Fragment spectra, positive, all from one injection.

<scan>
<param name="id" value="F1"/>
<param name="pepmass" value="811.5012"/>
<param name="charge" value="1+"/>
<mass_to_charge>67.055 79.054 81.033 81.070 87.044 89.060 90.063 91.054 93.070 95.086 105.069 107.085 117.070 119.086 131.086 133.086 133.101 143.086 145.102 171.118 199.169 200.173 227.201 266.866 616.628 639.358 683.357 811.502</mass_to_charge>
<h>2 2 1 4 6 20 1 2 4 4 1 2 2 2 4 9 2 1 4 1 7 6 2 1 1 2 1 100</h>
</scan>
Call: [M+Na]+ of C38H76O16; best candidate, uncertain: CCCCCCCCCC(=O)OCCOCCOCCOCCOCCOCCOCCOCCOCCOCCOCCOCCOCCOCCO. Likely class: Fatty Acyls. Another ion of the same compound would help confirm this. Estimated probability 0.68. Retention 353 s.
Peak formulas, by exact mass: 67.055 C5H7+; 79.054 C6H7+; 81.033 C5H5O+; 81.070 C6H9+; 87.044 C4H7O2+; 89.060 C4H9O2+; 91.054 C7H7+; 93.070 C7H9+; 95.086 C7H11+; 105.069 C8H9+; 107.085 C8H11+; 117.070 C9H9+; 119.086 C9H11+; 131.086 C10H11+; 143.086 C11H11+; 145.102 C11H13+; 199.169 C12H23O2+; 227.201 C14H27O2+; 639.358 C28H56NaO14+ (loss of C10H20O2); 811.502 C38H76NaO16+ precursor

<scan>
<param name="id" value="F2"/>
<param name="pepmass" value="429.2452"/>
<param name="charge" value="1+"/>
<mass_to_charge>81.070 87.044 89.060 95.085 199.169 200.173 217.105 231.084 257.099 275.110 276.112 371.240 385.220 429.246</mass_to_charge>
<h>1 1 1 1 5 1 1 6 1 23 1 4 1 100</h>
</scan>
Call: Likely CCCCCCCCCC(=O)OCCOCCOCCOCCOCC(=O)O (C20H38O8, [M+Na]+). Likely class: Carboxylic acids and derivatives. Estimated probability 0.73. Retention 354 s.
Ranked candidates for C20H38O8 [M+Na]+: CCCCCCCCCC(=O)OCCOCCOCCOCCOCC(=O)O, p=0.73; something else, p=0.27
Peak formulas, by exact mass: 199.169 C12H23O2+ (*CCOC(=O)CCCCCCCCC); 231.084 C8H16NaO6+ (loss of C12H22O2); 275.110 C10H20NaO7+ (loss of C10H18O); 371.240 C18H36NaO6+ (loss of C2H2O2); 385.220 C18H34NaO7+ (loss of C2H4O); 429.246 C20H38NaO8+ precursor

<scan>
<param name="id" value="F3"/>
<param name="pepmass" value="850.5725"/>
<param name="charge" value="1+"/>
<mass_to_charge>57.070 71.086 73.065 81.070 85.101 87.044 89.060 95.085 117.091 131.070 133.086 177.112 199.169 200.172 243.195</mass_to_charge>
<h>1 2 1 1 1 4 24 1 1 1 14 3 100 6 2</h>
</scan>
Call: [M+NH4]+ of C40H80O17; best candidate, uncertain: CCCCCCCCCC(=O)OCCOCCOCCOCCOCCOCCOCCOCCOCCOCCOCCOCCOCCOCCOCCO. Likely class: Fatty Acyls. Estimated probability 0.68. Retention 354 s.
Ranked candidates for C40H80O17 [M+NH4]+: CCCCCCCCCC(=O)OCCOCCOCCOCCOCCOCCOCCOCCOCCOCCOCCOCCOCCOCCOCCO, p=0.68; something else, p=0.32
Peak formulas, by exact mass: 87.044 C4H7O2+; 89.060 C4H9O2+; 199.169 C12H23O2+

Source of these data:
Organism: Homo sapiens
Mass spectrometer: Q Exactive
Study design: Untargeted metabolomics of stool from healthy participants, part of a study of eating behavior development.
Method: C18 RP-UHPLC, Q Exactive, positive mode
Extract: ethanol-water (9:1)
Clinical group: healthy
Material: stool
Dataset: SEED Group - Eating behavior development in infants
